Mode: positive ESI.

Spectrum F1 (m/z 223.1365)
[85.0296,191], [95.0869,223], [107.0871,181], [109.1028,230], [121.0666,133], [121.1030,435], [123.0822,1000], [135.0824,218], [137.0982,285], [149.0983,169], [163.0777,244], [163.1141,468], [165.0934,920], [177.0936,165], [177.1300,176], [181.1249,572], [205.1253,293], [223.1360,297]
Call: Precursor loses H2O to 205.1253, C2H2O to 181.1249, CH2O2 to 177.1300, C2H6O to 177.0936. Formula: undetermined. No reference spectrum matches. It comes off at 371 s.

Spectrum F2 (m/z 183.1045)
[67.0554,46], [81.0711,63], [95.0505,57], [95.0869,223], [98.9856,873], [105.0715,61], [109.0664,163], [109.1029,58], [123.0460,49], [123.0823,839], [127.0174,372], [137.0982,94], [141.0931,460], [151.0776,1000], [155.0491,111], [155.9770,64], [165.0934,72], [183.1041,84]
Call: Precursor loses CH4O to 151.0776, C2H2O to 141.0931, C2H4O2 to 123.0823. Formula: undetermined. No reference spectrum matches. It comes off at 373 s.

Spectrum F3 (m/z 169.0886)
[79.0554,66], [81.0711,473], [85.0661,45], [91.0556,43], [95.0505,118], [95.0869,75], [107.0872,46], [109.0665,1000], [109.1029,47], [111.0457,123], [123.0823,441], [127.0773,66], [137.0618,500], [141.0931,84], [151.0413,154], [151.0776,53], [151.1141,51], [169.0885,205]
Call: Precursor loses CH4O to 137.0618, CH2O2 to 123.0823, C2H4O2 to 109.0665. Formula: undetermined. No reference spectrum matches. It comes off at 373 s.

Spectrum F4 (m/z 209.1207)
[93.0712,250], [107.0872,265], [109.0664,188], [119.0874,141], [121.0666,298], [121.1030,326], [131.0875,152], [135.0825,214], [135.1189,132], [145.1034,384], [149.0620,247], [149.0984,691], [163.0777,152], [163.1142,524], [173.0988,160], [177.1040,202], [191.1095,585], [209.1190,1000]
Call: Precursor loses H2O to 191.1095, 2 H2O to 173.0988, CH2O2 to 163.1142, C2H4O2 to 149.0984. Formula: undetermined. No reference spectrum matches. It comes off at 374 s.

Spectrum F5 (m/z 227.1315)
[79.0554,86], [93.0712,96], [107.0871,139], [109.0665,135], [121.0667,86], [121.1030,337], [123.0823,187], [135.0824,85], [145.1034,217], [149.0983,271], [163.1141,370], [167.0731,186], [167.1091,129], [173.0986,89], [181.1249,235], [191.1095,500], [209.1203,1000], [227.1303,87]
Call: Precursor loses H2O to 209.1203, 2 H2O to 191.1095, CH2O2 to 181.1249, C2H4O2 to 167.1091. Formula: undetermined. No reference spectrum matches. It comes off at 375 s.

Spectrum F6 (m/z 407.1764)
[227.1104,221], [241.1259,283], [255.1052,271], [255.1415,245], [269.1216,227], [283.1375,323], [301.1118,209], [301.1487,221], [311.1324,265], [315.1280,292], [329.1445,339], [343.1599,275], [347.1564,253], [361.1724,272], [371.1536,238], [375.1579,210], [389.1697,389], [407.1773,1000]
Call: Reads as calcium adduct ion (CaC17H34NO5Cl+). It comes off at 375 s.

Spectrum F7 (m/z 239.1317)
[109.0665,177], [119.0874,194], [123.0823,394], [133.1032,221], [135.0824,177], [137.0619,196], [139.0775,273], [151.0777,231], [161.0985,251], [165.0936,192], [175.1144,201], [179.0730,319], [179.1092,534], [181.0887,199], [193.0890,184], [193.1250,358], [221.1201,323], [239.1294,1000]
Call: Precursor loses H2O to 221.1201, CH2O2 to 193.1250, C2H6O to 193.0890, CH2O2 + H2O to 175.1144. Formula: undetermined. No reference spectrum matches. It comes off at 375 s.

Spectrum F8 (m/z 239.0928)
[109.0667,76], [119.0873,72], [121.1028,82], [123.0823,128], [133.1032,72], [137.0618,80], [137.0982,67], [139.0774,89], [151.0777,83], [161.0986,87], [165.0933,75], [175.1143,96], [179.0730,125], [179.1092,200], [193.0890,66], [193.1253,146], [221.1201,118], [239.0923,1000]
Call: Precursor loses C2H2O3 to 165.0933. Formula: undetermined. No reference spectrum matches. It comes off at 376 s.

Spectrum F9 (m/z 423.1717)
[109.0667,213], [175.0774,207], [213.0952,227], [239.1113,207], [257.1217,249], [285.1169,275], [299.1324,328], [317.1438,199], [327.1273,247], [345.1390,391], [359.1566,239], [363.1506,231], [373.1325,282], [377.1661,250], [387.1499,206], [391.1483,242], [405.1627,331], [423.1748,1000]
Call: Reads as calcium adduct ion (CaC17H34NO6Cl+). It comes off at 378 s.

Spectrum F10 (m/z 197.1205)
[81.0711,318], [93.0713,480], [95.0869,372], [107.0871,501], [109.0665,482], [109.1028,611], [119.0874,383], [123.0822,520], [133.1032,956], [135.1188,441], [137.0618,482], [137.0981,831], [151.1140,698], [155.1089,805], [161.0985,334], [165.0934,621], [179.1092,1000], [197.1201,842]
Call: Precursor loses H2O to 179.1092, C2H2O to 155.1089, CH2O2 to 151.1140, C2H4O2 to 137.0981. Formula: undetermined. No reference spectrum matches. It comes off at 378 s.

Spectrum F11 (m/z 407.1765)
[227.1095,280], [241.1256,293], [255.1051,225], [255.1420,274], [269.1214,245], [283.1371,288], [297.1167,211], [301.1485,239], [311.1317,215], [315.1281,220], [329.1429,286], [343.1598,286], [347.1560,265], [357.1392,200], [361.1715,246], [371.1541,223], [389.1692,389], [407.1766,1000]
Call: Reads as calcium adduct ion (CaC17H34NO5Cl+). It comes off at 381 s.

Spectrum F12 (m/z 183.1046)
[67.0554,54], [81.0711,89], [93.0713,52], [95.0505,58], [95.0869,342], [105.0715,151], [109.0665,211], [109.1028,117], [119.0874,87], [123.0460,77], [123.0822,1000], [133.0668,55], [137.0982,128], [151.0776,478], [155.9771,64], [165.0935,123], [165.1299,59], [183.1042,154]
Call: Precursor loses H2O to 165.0935, CH4O to 151.0776, CH2O2 to 137.0982, C2H4O2 to 123.0822. Formula: undetermined. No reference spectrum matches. It comes off at 382 s.

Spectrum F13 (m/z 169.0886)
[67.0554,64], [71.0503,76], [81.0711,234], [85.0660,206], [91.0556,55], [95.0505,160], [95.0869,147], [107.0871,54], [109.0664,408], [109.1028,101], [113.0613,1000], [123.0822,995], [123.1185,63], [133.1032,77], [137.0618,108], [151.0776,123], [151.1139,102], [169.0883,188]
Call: Precursor loses H2O to 151.0776, CH4O to 137.0618, CH2O2 to 123.0822, C2H4O2 to 109.0664. Formula: undetermined. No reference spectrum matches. It comes off at 382 s.

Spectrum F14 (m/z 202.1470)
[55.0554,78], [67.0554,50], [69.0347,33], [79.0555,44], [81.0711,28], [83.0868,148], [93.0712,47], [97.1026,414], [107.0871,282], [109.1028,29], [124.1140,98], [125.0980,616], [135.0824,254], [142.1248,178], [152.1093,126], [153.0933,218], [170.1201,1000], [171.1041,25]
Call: Precursor loses CH4O to 170.1201, C2H4O2 to 142.1248. Formula: undetermined. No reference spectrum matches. It comes off at 382 s.

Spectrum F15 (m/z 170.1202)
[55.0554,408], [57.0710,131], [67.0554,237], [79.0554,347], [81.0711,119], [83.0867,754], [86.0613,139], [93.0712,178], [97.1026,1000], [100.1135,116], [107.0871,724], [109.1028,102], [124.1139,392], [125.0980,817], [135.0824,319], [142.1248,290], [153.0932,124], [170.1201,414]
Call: Precursor loses CO to 142.1248, H2O + NH3 to 135.0824, CH3NO to 125.0980, CH2O2 to 124.1139. Formula: undetermined. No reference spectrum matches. It comes off at 383 s.

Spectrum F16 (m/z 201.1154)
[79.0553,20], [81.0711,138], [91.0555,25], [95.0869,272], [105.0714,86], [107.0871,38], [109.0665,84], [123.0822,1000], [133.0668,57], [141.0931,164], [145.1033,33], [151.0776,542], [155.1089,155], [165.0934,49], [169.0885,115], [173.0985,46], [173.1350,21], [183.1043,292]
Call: Precursor loses H2O to 183.1043, CH4O to 169.0885, CH2O2 to 155.1089. Formula: undetermined. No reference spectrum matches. It comes off at 384 s.

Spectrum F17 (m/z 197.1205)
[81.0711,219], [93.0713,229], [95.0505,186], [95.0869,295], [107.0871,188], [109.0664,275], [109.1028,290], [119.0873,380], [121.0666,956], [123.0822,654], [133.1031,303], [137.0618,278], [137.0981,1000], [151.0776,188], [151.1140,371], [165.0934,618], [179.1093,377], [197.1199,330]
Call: Precursor loses H2O to 179.1093, CH4O to 165.0934, CH2O2 to 151.1140, C2H4O2 to 137.0981. Formula: undetermined. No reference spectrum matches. It comes off at 385 s.

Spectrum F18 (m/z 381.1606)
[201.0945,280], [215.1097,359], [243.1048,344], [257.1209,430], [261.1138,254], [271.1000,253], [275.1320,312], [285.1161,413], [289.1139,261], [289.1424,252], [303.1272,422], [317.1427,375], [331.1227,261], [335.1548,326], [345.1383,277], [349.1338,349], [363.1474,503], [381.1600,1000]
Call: Reads as calcium adduct ion (CaC15H32NO5Cl+). It comes off at 385 s.

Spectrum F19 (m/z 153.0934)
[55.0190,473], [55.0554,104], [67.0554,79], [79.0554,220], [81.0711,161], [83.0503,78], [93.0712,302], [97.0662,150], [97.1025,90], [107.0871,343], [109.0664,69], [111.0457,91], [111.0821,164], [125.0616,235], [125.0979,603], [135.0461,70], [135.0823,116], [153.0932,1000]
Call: Precursor loses CO to 125.0979, C2H4 to 125.0616, CH2O2 to 107.0871, C2H4O2 to 93.0712. Formula: undetermined. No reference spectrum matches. It comes off at 385 s.

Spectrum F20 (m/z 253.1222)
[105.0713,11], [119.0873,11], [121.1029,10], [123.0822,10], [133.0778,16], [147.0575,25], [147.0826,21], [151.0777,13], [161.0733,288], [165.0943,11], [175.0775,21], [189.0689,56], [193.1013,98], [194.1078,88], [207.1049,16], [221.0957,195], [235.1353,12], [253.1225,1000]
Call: Precursor loses CH4O to 221.0957, C2H4O2 to 193.1013. Formula: undetermined. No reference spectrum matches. It comes off at 385 s.

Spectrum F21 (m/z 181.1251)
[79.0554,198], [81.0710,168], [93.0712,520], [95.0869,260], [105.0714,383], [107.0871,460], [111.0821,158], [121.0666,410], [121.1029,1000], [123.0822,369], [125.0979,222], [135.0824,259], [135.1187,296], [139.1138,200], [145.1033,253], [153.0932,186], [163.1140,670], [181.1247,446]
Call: Precursor loses H2O to 163.1140, CH2O2 to 135.1187, C2H6O to 135.0824, C2H4O2 to 121.1029. Formula: undetermined. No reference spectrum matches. It comes off at 387 s.

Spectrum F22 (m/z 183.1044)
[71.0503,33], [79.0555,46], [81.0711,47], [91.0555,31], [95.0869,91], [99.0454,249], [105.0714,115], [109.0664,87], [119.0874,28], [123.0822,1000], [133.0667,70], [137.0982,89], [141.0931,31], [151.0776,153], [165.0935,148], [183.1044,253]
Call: Precursor loses H2O to 165.0935, CH4O to 151.0776, C2H4O2 to 123.0822. Formula: undetermined. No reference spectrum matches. It comes off at 388 s.

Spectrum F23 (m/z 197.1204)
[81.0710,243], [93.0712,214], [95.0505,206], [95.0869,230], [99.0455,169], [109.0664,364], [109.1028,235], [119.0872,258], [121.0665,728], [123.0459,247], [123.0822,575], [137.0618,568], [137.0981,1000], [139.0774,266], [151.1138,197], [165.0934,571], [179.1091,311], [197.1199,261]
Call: Precursor loses H2O to 179.1091, CH4O to 165.0934, CH2O2 to 151.1138, C2H4O2 to 137.0981. Formula: undetermined. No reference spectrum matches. It comes off at 390 s.

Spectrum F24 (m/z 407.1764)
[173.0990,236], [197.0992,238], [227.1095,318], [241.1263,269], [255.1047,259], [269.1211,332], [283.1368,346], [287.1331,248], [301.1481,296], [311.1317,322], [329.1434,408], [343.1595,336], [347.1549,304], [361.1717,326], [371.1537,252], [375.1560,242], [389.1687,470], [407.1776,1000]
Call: Reads as calcium adduct ion (CaC17H34NO5Cl+). It comes off at 390 s.

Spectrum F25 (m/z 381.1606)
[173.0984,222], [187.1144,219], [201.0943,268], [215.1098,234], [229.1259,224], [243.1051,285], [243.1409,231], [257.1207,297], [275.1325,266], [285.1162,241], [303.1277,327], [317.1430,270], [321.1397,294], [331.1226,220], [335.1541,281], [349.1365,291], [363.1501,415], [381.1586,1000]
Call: Reads as calcium adduct ion (CaC15H32NO5Cl+). It comes off at 391 s.

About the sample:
Source given for the study: environmental samples
Extract: PPL solid-phase extraction
Method: laboratory 16
Material: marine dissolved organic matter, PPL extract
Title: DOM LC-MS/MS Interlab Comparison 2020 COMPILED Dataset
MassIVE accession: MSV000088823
